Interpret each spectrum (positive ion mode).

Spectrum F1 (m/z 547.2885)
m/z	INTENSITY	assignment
235.093	3
253.104	2
260.136	2
271.169	11
315.157	4
317.172	10
333.168	22
334.174	3
405.276	2	C26H38NaO2+
423.288	10	C26H40NaO3+
441.281	1
449.261	2
467.276	12	C27H40NaO5+ (loss of CH4O4)
485.287	40	C27H42NaO6+ (loss of CH2O3)
529.276	8	C28H42NaO8+ (loss of H2O)
547.288	100	C28H44NaO9+ (precursor)
Result: Tentatively CC=C(C)CC(C=C(C)C(O)C(C)C=C(C)C(O)C(C)C=CC(O)CC=CC(O)C(O)C(=O)O)C(=O)O or a related isomer (C28H44O9, [M+Na]+). Estimated probability 0.53. tR 2.5 min.
Ranked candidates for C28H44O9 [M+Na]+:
  CC=C(C)CC(C=C(C)C(O)C(C)C=C(C)C(O)C(C)C=CC(O)CC=CC(O)C(O)C(=O)O)C(=O)O 0.35
  something else 0.65

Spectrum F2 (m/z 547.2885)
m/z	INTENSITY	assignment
41.000	21	H2NaO+
43.021	9
67.054	16	C5H7+
69.070	18	C5H9+
83.050	22	C5H7O+
95.086	12	C7H11+
96.019	20
97.997	100
105.069	17
109.103	23
150.065	50
151.040	11
151.112	34	C10H15O+
159.077	21	C9H12NaO+
163.075	13	C10H11O2+
168.042	52
176.116	15
193.069	16	C7H13O6+
289.166	16	C14H25O6+
317.172	20
333.169	21
383.227	10	C17H35O9+
Result: Ion C28H44NaO9+, likely [M+Na]+ of C28H44O9; structure open. This scan alone may not settle the call. Estimated probability 0.90. tR 2.5 min.
Ranked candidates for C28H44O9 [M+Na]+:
  CC=C(C)CC(C=C(C)C(O)C(C)C=C(C)C(O)C(C)C=CC(O)CC=CC(O)C(O)C(=O)O)C(=O)O 0.32
  something else 0.68

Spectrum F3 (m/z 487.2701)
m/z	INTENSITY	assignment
69.070	20	C5H9+
81.070	25	C6H9+
91.054	26	C7H7+
95.086	32	C7H11+
97.028	19	C5H5O2+
97.065	25	C6H9O+
105.070	38	C8H9+
107.085	39	C8H11+
121.102	34	C9H13+
131.086	100	C10H11+
133.101	21	C10H13+
135.117	22	C10H15+
149.097	22	C10H13O+
151.112	18	C10H15O+
159.080	23	C11H11O+
161.133	36	C12H17+
171.117	29	C13H15+
173.134	23	C13H17+
177.091	25	C11H13O2+
185.132	19	C14H17+
189.128	25	C13H17O+
229.158	41	C16H21O+
Result: Ion C28H39O7+, likely [M+H]+ of C28H38O7; structure open. Estimated probability 0.75. tR 2.5 min.
Ranked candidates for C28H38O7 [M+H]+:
  Bongkrek acid, COC(CC=CC=CCCC=CCC(C)C=CC(=CC(=O)O)CC(=O)O)C(C)=CC=C(C)C(=O)O 0.39
  something else 0.61

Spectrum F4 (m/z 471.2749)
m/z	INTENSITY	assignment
93.069	21	C7H9+
95.086	16	C7H11+
105.070	18	C8H9+
107.085	37	C8H11+
119.086	26	C9H11+
121.102	100	C9H13+
123.118	23
131.086	21	C10H11+
133.101	17	C10H13+
135.081	17	C9H11O+
135.117	58	C10H15+
139.111	18	C9H15O+
145.102	29	C11H13+
147.117	16	C11H15+
151.075	19	C9H11O2+
161.133	76	C12H17+
167.107	29	C10H15O2+
171.117	23	C13H15+
189.128	39	C13H17O+
197.134	27	C15H17+
207.138	76	C13H19O2+
209.132	30	C16H17+
Result: Tentative composition C28H39O6+. Estimated probability 0.63. tR 2.6 min.

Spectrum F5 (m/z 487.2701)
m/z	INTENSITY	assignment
81.069	45	C6H9+
97.064	38	C6H9O+
121.102	42	C9H13+
131.086	81	C10H11+
133.100	28	C10H13+
135.117	51	C10H15+
137.097	38	C9H13O+
161.134	53
173.134	27	C13H17+
177.091	47	C11H13O2+
187.113	37	C13H15O+
189.128	47	C13H17O+
201.128	23	C14H17O+
207.138	89	C13H19O2+
229.158	29	C16H21O+
239.090	35	C12H15O5+
305.156	24	C14H25O7+
423.253	34	C27H35O4+ (loss of CH2O2 + H2O)
433.238	25	C28H33O4+ (loss of 3 H2O)
451.248	58	C28H35O5+ (loss of 2 H2O)
469.258	48	C28H37O6+ (loss of H2O)
487.268	100	C28H39O7+ (precursor)
Result: Tentative composition C28H39O7+. This scan alone may not settle the call. Estimated probability 0.80. tR 2.6 min.

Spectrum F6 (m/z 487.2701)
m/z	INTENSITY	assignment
81.070	29	C6H9+
105.069	32	C8H9+
121.102	26	C9H13+
131.086	100	C10H11+
133.100	27	C10H13+
135.117	35	C10H15+
137.096	34	C9H13O+
145.065	21	C10H9O+
159.080	26	C11H11O+
161.133	27	C12H17+
167.108	20	C10H15O2+
177.091	79	C11H13O2+
179.106	40	C11H15O2+
189.128	26	C13H17O+
207.139	18	C13H19O2+
213.165	25	C16H21+
229.158	34	C16H21O+
239.090	27	C12H15O5+
423.254	27	C27H35O4+ (loss of CH2O2 + H2O)
451.250	23	C28H35O5+ (loss of 2 H2O)
469.258	46	C28H37O6+ (loss of H2O)
487.270	38	C28H39O7+ (precursor)
Result: Tentative composition C28H39O7+. Estimated probability 0.58. tR 2.5 min.
Ranked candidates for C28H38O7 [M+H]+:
  Bongkrek acid, COC(CC=CC=CCCC=CCC(C)C=CC(=CC(=O)O)CC(=O)O)C(C)=CC=C(C)C(=O)O 0.10
  Withalongolide A, CC1=C(CO)C(=O)OC(C(C)C2CCC3C4CC5OC56C(O)C=CC(=O)C6(CO)C4CCC23C)C1 0.03
  something else 0.87

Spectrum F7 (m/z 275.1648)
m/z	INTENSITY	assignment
41.038	41	C3H5+
53.038	14	C4H5+
55.053	18	C4H7+
67.054	26	C5H7+
77.039	35	C6H5+
79.055	89	C6H7+
81.071	16	C6H9+
91.055	100	C7H7+
105.071	55	C8H9+
107.087	27	C8H11+
115.054	16	C9H7+
117.070	39	C9H9+
119.087	44	C9H11+
128.061	24
129.072	18
130.079	46
131.086	27	C10H11+
143.086	39	C11H11+
144.096	16
145.102	71	C11H13+
154.080	14
157.102	23	C12H13+
Result: Ion C17H23O3+, likely [M+H]+ of C17H22O3; structure open. Estimated probability 0.84. tR 2.5 min.

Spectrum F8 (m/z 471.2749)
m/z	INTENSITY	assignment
55.054	23	C4H7+
67.054	35	C5H7+
69.070	36	C5H9+
79.055	22	C6H7+
81.070	21	C6H9+
91.055	25	C7H7+
93.071	65	C7H9+
95.086	50	C7H11+
105.069	43	C8H9+
107.085	19	C8H11+
109.100	16	C8H13+
119.086	48	C9H11+
121.102	100	C9H13+
131.086	39	C10H11+
133.064	16	C9H9O+
133.100	32	C10H13+
135.117	21	C10H15+
143.087	15	C11H11+
145.102	24	C11H13+
161.131	37	C12H17+
171.117	20	C13H15+
187.149	16	C14H19+
Result: Tentative composition C28H39O6+. This scan alone may not settle the call. Estimated probability 0.90. tR 2.6 min.

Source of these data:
Source: Penicillium phoeniceum
MS platform: 6545 Q-TOF LC/MS
Medium: CY90
Time: 11 days
Genotype: wild type
Extract: diluted in acetonitrile
Strain: DTO 259-B9
Data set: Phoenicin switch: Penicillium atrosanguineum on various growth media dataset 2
